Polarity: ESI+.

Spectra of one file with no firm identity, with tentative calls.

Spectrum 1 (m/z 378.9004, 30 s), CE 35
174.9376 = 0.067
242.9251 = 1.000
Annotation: Likely inorganic or metal-containing ion.

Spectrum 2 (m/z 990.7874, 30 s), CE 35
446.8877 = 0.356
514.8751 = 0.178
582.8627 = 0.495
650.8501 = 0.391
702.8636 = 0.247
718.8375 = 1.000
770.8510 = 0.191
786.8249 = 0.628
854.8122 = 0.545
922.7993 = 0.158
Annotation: Likely salt cluster ion: C14H14O28Na14K+.

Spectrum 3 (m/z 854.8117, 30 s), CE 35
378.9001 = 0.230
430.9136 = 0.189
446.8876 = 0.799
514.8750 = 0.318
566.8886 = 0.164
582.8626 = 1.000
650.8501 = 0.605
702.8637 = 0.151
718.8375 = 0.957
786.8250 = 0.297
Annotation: Likely salt cluster ion: C12H12O24Na12K+.

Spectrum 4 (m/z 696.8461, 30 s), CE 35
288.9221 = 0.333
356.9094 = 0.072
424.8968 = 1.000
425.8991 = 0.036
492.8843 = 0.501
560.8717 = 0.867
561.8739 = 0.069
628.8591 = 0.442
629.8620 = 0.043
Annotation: Likely inorganic or metal-containing ion.

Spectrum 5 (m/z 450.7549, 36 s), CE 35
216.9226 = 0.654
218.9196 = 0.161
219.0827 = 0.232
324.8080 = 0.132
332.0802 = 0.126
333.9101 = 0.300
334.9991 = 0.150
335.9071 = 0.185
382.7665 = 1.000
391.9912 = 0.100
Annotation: Likely inorganic or metal-containing ion.

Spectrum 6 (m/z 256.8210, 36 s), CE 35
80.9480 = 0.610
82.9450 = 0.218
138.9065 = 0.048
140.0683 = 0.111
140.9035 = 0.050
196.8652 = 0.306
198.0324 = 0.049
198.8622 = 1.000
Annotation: Likely inorganic or metal-containing ion.

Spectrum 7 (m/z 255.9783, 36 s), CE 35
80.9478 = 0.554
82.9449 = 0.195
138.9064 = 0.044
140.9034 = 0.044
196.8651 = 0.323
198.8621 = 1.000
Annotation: Likely inorganic or metal-containing ion.

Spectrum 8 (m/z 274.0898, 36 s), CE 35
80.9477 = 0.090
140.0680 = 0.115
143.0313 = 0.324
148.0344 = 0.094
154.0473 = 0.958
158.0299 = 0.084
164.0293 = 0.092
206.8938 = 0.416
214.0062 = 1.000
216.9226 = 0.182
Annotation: The ion is C9H17NNaO7+. Much of the strong signal is not assigned to this ion.

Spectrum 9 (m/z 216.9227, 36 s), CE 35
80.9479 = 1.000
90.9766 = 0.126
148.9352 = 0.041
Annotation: Likely inorganic or metal-containing ion.

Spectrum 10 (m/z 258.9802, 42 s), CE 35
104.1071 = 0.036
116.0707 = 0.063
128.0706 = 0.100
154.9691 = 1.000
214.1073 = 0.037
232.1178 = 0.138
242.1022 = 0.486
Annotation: Likely inorganic or metal-containing ion.

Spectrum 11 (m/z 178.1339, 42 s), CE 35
70.0652 = 0.142 C4H8N+
123.0917 = 0.123 C7H11N2+ (C3H5N lost)
132.0655 = 0.182
135.0917 = 0.368 C8H11N2+ (C2H5N lost)
137.1073 = 0.881 C8H13N2+ (C2H3N lost)
138.1153 = 0.125
160.0603 = 0.336
160.0967 = 0.388
161.1073 = 0.342 C10H13N2+ (NH3 lost)
161.1284 = 1.000
Annotation: Best ion formula, uncertain: C10H16N3+.

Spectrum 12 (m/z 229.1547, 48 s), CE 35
70.0652 = 0.316 C4H8N+
84.0808 = 0.074 C5H10N+
120.0575 = 0.159 C8H8O+•
124.0757 = 0.088 C7H10NO+
138.0680 = 0.307 C8H10O2+•
142.0863 = 1.000 C7H12NO2+ (C4H9NO lost)
143.0895 = 0.088
170.0811 = 0.059 C8H12NO3+ (C3H9N lost)
185.0960 = 0.062
194.1288 = 0.271
Annotation: Tentatively Tmap, CC(C(=O)N1CCCC1C(=O)[O-])[N+](C)(C)C (C11H21N2O3, [M]+).
Candidates for C11H20N2O3 [M]+, with the chance of each: 0.57 Tmap, CC(C(=O)N1CCCC1C(=O)[O-])[N+](C)(C)C; 0.43 something else

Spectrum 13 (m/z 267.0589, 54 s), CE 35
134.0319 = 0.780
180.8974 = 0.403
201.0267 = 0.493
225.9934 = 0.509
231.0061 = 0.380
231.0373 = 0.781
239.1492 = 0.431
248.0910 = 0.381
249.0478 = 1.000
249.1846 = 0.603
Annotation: Best ion formula, uncertain: C9H12N2NaO6+. Much of the strong signal is not assigned to this ion.

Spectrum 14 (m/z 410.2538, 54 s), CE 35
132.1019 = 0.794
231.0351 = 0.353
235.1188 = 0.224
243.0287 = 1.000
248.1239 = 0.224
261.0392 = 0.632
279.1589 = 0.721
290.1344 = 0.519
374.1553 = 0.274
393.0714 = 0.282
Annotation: Best ion formula, uncertain: C22H36NO6+. Much of the strong signal is not assigned to this ion.

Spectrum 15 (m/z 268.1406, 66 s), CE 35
132.1019 = 0.123 C6H14NO2+
137.0457 = 1.000 C5H5N4O+
142.0861 = 0.039
182.0808 = 0.105 C9H12NO3+ (C2H6N4 lost)
223.1078 = 0.057
241.9736 = 0.034
249.1850 = 0.091
250.1084 = 0.116
251.1024 = 0.049
251.2002 = 0.120
Annotation: C11H18N5O3+; most likely C11H17N5O3 as [M+H]+. No structure assigned. This scan alone may not settle the call.
